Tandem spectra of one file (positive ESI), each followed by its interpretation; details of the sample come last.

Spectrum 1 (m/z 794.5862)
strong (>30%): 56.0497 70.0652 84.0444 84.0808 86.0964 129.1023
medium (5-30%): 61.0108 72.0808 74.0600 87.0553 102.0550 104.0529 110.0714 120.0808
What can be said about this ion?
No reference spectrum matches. No confident formula. Fragments with one fitting formula: 110.0714 C5H8N3+, 102.0550 C4H8NO2+, 87.0553 C3H7N2O+, 86.0964 C5H12N+, 84.0808 C5H10N+, 84.0444 C4H6NO+, 74.0600 C3H8NO+, 72.0808 C4H10N+, 70.0652 C4H8N+, 56.0497 C3H6N+. It comes off at 4.7 min.

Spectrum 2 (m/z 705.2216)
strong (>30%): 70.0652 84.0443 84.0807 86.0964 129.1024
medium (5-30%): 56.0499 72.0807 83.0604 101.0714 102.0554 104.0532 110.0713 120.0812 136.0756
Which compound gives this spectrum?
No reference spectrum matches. No confident formula. Fragments with one fitting formula: 136.0756 C8H10NO+, 110.0713 C5H8N3+, 102.0554 C4H8NO2+, 101.0714 C4H9N2O+, 86.0964 C5H12N+, 84.0807 C5H10N+, 84.0443 C4H6NO+, 83.0604 C4H7N2+, 72.0807 C4H10N+, 70.0652 C4H8N+, 56.0499 C3H6N+. It comes off at 4.7 min.

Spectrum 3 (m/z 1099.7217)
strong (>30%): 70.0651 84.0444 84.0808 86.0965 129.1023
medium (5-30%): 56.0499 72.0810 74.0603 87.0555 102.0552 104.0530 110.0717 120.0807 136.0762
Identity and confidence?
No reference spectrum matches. No confident formula. Fragments with one fitting formula: 136.0762 C8H10NO+, 102.0552 C4H8NO2+, 87.0555 C3H7N2O+, 86.0965 C5H12N+, 84.0808 C5H10N+, 84.0444 C4H6NO+, 74.0603 C3H8NO+, 72.0810 C4H10N+, 70.0651 C4H8N+, 56.0499 C3H6N+. It comes off at 4.7 min.

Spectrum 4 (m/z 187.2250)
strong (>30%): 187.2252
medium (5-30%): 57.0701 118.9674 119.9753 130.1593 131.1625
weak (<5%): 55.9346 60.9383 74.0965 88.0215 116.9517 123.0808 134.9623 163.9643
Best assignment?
The ion is C12H28N+. What was isolated is the M+1 isotope of that ion. It comes off at 4.8 min.

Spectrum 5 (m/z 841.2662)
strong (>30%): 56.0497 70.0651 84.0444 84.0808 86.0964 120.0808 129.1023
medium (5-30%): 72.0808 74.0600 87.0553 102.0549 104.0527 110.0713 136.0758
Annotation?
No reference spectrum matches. No confident formula. Fragments with one fitting formula: 136.0758 C8H10NO+, 110.0713 C5H8N3+, 102.0549 C4H8NO2+, 87.0553 C3H7N2O+, 86.0964 C5H12N+, 84.0808 C5H10N+, 84.0444 C4H6NO+, 74.0600 C3H8NO+, 72.0808 C4H10N+, 70.0651 C4H8N+, 56.0497 C3H6N+. It comes off at 4.8 min.

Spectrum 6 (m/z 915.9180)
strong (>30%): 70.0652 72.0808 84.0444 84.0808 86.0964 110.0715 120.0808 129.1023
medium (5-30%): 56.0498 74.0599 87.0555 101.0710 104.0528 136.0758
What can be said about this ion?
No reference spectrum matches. No confident formula. Fragments with one fitting formula: 136.0758 C8H10NO+, 110.0715 C5H8N3+, 101.0710 C4H9N2O+, 87.0555 C3H7N2O+, 86.0964 C5H12N+, 84.0808 C5H10N+, 84.0444 C4H6NO+, 74.0599 C3H8NO+, 72.0808 C4H10N+, 70.0652 C4H8N+, 56.0498 C3H6N+. It comes off at 4.8 min.

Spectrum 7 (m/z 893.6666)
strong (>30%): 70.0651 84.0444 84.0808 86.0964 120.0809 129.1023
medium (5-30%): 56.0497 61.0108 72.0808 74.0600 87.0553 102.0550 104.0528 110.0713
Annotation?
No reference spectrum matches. No confident formula. Fragments with one fitting formula: 110.0713 C5H8N3+, 102.0550 C4H8NO2+, 87.0553 C3H7N2O+, 86.0964 C5H12N+, 84.0808 C5H10N+, 84.0444 C4H6NO+, 74.0600 C3H8NO+, 72.0808 C4H10N+, 70.0651 C4H8N+, 56.0497 C3H6N+. It comes off at 4.8 min.

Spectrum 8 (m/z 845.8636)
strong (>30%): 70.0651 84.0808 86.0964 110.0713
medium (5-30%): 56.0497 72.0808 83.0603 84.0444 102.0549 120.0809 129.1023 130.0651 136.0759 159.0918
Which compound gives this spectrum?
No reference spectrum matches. No confident formula. Fragments with one fitting formula: 159.0918 C10H11N2+, 136.0759 C8H10NO+, 130.0651 C9H8N+, 110.0713 C5H8N3+, 102.0549 C4H8NO2+, 86.0964 C5H12N+, 84.0808 C5H10N+, 84.0444 C4H6NO+, 83.0603 C4H7N2+, 72.0808 C4H10N+, 70.0651 C4H8N+, 56.0497 C3H6N+. It comes off at 4.8 min.

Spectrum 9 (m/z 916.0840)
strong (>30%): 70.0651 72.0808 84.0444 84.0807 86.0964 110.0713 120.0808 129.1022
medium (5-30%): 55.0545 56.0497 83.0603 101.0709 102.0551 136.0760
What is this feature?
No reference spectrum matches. No confident formula. Fragments with one fitting formula: 136.0760 C8H10NO+, 110.0713 C5H8N3+, 102.0551 C4H8NO2+, 101.0709 C4H9N2O+, 86.0964 C5H12N+, 84.0807 C5H10N+, 84.0444 C4H6NO+, 83.0603 C4H7N2+, 72.0808 C4H10N+, 70.0651 C4H8N+, 56.0497 C3H6N+, 55.0545 C4H7+. It comes off at 4.8 min.

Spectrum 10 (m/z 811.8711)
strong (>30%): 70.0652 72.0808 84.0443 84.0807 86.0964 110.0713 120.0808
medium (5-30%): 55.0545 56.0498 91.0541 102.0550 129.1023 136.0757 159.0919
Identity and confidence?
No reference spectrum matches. No confident formula. Fragments with one fitting formula: 159.0919 C10H11N2+, 136.0757 C8H10NO+, 110.0713 C5H8N3+, 102.0550 C4H8NO2+, 91.0541 C7H7+, 86.0964 C5H12N+, 84.0807 C5H10N+, 84.0443 C4H6NO+, 72.0808 C4H10N+, 70.0652 C4H8N+, 56.0498 C3H6N+, 55.0545 C4H7+. It comes off at 4.8 min.

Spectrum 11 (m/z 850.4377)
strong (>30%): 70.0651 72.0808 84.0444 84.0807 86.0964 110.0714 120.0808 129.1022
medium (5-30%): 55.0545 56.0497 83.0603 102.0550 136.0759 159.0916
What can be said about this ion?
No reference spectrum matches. No confident formula. Fragments with one fitting formula: 159.0916 C10H11N2+, 136.0759 C8H10NO+, 110.0714 C5H8N3+, 102.0550 C4H8NO2+, 86.0964 C5H12N+, 84.0807 C5H10N+, 84.0444 C4H6NO+, 83.0603 C4H7N2+, 72.0808 C4H10N+, 70.0651 C4H8N+, 56.0497 C3H6N+, 55.0545 C4H7+. It comes off at 4.8 min.

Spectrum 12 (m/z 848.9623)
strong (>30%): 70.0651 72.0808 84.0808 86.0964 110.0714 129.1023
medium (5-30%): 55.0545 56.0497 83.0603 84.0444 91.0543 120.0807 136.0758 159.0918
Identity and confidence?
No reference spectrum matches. No confident formula. Fragments with one fitting formula: 159.0918 C10H11N2+, 136.0758 C8H10NO+, 110.0714 C5H8N3+, 91.0543 C7H7+, 86.0964 C5H12N+, 84.0808 C5H10N+, 84.0444 C4H6NO+, 83.0603 C4H7N2+, 72.0808 C4H10N+, 70.0651 C4H8N+, 56.0497 C3H6N+, 55.0545 C4H7+. It comes off at 4.8 min.

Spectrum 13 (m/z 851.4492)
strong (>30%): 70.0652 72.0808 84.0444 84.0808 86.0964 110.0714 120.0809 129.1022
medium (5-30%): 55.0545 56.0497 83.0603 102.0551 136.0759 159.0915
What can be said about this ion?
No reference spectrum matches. No confident formula. Fragments with one fitting formula: 159.0915 C10H11N2+, 136.0759 C8H10NO+, 110.0714 C5H8N3+, 102.0551 C4H8NO2+, 86.0964 C5H12N+, 84.0808 C5H10N+, 84.0444 C4H6NO+, 83.0603 C4H7N2+, 72.0808 C4H10N+, 70.0652 C4H8N+, 56.0497 C3H6N+, 55.0545 C4H7+. It comes off at 4.8 min.

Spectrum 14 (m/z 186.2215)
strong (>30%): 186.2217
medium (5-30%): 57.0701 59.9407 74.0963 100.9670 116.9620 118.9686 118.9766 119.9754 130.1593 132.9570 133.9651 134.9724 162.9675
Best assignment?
The ion is C12H28N+. It comes off at 4.8 min.

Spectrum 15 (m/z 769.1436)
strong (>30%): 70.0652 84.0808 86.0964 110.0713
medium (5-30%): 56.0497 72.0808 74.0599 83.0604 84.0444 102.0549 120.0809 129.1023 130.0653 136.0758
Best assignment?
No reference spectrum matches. No confident formula. Fragments with one fitting formula: 136.0758 C8H10NO+, 130.0653 C9H8N+, 110.0713 C5H8N3+, 102.0549 C4H8NO2+, 86.0964 C5H12N+, 84.0808 C5H10N+, 84.0444 C4H6NO+, 83.0604 C4H7N2+, 74.0599 C3H8NO+, 72.0808 C4H10N+, 70.0652 C4H8N+, 56.0497 C3H6N+. It comes off at 4.8 min.

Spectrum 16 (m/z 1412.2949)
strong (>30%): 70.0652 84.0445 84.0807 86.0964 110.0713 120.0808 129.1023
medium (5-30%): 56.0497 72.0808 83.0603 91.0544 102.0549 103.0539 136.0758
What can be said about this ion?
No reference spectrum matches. No confident formula. Fragments with one fitting formula: 136.0758 C8H10NO+, 110.0713 C5H8N3+, 103.0539 C8H7+, 102.0549 C4H8NO2+, 91.0544 C7H7+, 86.0964 C5H12N+, 84.0807 C5H10N+, 84.0445 C4H6NO+, 83.0603 C4H7N2+, 72.0808 C4H10N+, 70.0652 C4H8N+, 56.0497 C3H6N+. It comes off at 4.8 min.

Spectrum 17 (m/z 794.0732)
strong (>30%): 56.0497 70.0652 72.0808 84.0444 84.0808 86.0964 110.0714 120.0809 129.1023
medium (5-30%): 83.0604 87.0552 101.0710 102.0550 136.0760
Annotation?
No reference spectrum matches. No confident formula. Fragments with one fitting formula: 136.0760 C8H10NO+, 110.0714 C5H8N3+, 102.0550 C4H8NO2+, 101.0710 C4H9N2O+, 87.0552 C3H7N2O+, 86.0964 C5H12N+, 84.0808 C5H10N+, 84.0444 C4H6NO+, 83.0604 C4H7N2+, 72.0808 C4H10N+, 70.0652 C4H8N+, 56.0497 C3H6N+. It comes off at 4.8 min.

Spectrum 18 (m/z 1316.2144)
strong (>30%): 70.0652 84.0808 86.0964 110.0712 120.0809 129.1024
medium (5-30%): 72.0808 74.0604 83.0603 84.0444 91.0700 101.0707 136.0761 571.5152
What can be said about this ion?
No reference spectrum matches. No confident formula. Fragments with one fitting formula: 136.0761 C8H10NO+, 110.0712 C5H8N3+, 101.0707 C4H9N2O+, 86.0964 C5H12N+, 84.0808 C5H10N+, 84.0444 C4H6NO+, 83.0603 C4H7N2+, 74.0604 C3H8NO+, 72.0808 C4H10N+, 70.0652 C4H8N+. It comes off at 4.8 min.

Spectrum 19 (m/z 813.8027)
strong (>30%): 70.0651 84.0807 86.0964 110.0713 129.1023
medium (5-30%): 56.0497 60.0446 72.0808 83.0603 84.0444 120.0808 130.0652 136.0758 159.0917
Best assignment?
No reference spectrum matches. No confident formula. Fragments with one fitting formula: 159.0917 C10H11N2+, 136.0758 C8H10NO+, 130.0652 C9H8N+, 110.0713 C5H8N3+, 86.0964 C5H12N+, 84.0807 C5H10N+, 84.0444 C4H6NO+, 83.0603 C4H7N2+, 72.0808 C4H10N+, 70.0651 C4H8N+, 60.0446 C2H6NO+, 56.0497 C3H6N+. It comes off at 4.8 min.

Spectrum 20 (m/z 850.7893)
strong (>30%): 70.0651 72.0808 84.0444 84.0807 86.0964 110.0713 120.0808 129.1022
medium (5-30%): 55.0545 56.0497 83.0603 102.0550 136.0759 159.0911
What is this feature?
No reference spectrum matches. No confident formula. Fragments with one fitting formula: 159.0911 C10H11N2+, 136.0759 C8H10NO+, 110.0713 C5H8N3+, 102.0550 C4H8NO2+, 86.0964 C5H12N+, 84.0807 C5H10N+, 84.0444 C4H6NO+, 83.0603 C4H7N2+, 72.0808 C4H10N+, 70.0651 C4H8N+, 56.0497 C3H6N+, 55.0545 C4H7+. It comes off at 4.8 min.

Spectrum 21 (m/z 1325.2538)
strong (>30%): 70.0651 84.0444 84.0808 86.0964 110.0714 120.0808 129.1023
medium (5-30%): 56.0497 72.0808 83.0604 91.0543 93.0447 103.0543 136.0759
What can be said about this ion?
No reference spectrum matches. No confident formula. Fragments with one fitting formula: 136.0759 C8H10NO+, 110.0714 C5H8N3+, 103.0543 C8H7+, 93.0447 C5H5N2+, 91.0543 C7H7+, 86.0964 C5H12N+, 84.0808 C5H10N+, 84.0444 C4H6NO+, 83.0604 C4H7N2+, 72.0808 C4H10N+, 70.0651 C4H8N+, 56.0497 C3H6N+. It comes off at 4.8 min.

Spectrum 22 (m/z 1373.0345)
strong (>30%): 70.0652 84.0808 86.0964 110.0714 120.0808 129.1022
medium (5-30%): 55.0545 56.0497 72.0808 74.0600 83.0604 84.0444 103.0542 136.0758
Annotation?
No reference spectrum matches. No confident formula. Fragments with one fitting formula: 136.0758 C8H10NO+, 110.0714 C5H8N3+, 103.0542 C8H7+, 86.0964 C5H12N+, 84.0808 C5H10N+, 84.0444 C4H6NO+, 83.0604 C4H7N2+, 74.0600 C3H8NO+, 72.0808 C4H10N+, 70.0652 C4H8N+, 56.0497 C3H6N+, 55.0545 C4H7+. It comes off at 4.8 min.

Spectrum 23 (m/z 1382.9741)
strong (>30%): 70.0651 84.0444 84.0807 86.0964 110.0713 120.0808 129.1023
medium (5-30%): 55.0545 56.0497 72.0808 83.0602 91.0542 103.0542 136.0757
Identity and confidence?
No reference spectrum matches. No confident formula. Fragments with one fitting formula: 136.0757 C8H10NO+, 110.0713 C5H8N3+, 103.0542 C8H7+, 91.0542 C7H7+, 86.0964 C5H12N+, 84.0807 C5H10N+, 84.0444 C4H6NO+, 83.0602 C4H7N2+, 72.0808 C4H10N+, 70.0651 C4H8N+, 56.0497 C3H6N+, 55.0545 C4H7+. It comes off at 4.8 min.

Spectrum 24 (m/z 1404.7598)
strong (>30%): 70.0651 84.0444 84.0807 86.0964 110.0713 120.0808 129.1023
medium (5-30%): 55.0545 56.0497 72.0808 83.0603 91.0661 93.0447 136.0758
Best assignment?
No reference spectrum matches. No confident formula. Fragments with one fitting formula: 136.0758 C8H10NO+, 110.0713 C5H8N3+, 93.0447 C5H5N2+, 86.0964 C5H12N+, 84.0807 C5H10N+, 84.0444 C4H6NO+, 83.0603 C4H7N2+, 72.0808 C4H10N+, 70.0651 C4H8N+, 56.0497 C3H6N+, 55.0545 C4H7+. It comes off at 4.8 min.

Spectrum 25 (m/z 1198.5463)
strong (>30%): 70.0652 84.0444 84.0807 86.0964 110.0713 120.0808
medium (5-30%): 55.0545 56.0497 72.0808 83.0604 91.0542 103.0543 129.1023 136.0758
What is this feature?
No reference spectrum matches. No confident formula. Fragments with one fitting formula: 136.0758 C8H10NO+, 110.0713 C5H8N3+, 103.0543 C8H7+, 91.0542 C7H7+, 86.0964 C5H12N+, 84.0807 C5H10N+, 84.0444 C4H6NO+, 83.0604 C4H7N2+, 72.0808 C4H10N+, 70.0652 C4H8N+, 56.0497 C3H6N+, 55.0545 C4H7+. It comes off at 4.8 min.

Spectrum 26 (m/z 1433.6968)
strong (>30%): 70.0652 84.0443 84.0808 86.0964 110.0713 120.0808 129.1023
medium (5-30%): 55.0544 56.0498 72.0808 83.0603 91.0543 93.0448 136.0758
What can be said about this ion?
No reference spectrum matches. No confident formula. Fragments with one fitting formula: 136.0758 C8H10NO+, 110.0713 C5H8N3+, 93.0448 C5H5N2+, 91.0543 C7H7+, 86.0964 C5H12N+, 84.0808 C5H10N+, 84.0443 C4H6NO+, 83.0603 C4H7N2+, 72.0808 C4H10N+, 70.0652 C4H8N+, 56.0498 C3H6N+, 55.0544 C4H7+. It comes off at 4.8 min.

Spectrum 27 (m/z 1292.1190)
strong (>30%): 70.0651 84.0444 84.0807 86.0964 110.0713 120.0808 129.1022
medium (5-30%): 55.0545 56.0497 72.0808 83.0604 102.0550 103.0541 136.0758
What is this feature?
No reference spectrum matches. No confident formula. Fragments with one fitting formula: 136.0758 C8H10NO+, 110.0713 C5H8N3+, 103.0541 C8H7+, 102.0550 C4H8NO2+, 86.0964 C5H12N+, 84.0807 C5H10N+, 84.0444 C4H6NO+, 83.0604 C4H7N2+, 72.0808 C4H10N+, 70.0651 C4H8N+, 56.0497 C3H6N+, 55.0545 C4H7+. It comes off at 4.9 min.

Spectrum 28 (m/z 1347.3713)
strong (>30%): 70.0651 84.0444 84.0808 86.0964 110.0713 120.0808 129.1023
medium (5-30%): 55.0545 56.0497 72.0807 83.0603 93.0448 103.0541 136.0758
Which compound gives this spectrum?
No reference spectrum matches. No confident formula. Fragments with one fitting formula: 136.0758 C8H10NO+, 110.0713 C5H8N3+, 103.0541 C8H7+, 93.0448 C5H5N2+, 86.0964 C5H12N+, 84.0808 C5H10N+, 84.0444 C4H6NO+, 83.0603 C4H7N2+, 72.0807 C4H10N+, 70.0651 C4H8N+, 56.0497 C3H6N+, 55.0545 C4H7+. It comes off at 4.9 min.

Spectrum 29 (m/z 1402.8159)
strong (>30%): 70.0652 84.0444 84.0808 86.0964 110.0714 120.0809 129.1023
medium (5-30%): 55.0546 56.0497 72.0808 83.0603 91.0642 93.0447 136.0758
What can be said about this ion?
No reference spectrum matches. No confident formula. Fragments with one fitting formula: 136.0758 C8H10NO+, 110.0714 C5H8N3+, 93.0447 C5H5N2+, 86.0964 C5H12N+, 84.0808 C5H10N+, 84.0444 C4H6NO+, 83.0603 C4H7N2+, 72.0808 C4H10N+, 70.0652 C4H8N+, 56.0497 C3H6N+, 55.0546 C4H7+. It comes off at 4.9 min.

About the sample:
Organism or sample type: Mus musculus
Mass spectrometer: Q Exactive
Preparation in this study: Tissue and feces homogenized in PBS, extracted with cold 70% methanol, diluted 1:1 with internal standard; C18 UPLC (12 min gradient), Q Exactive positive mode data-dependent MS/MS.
This injection: extract: 70% methanol; material: liver
Title: BAAT knockout mouse metabolome
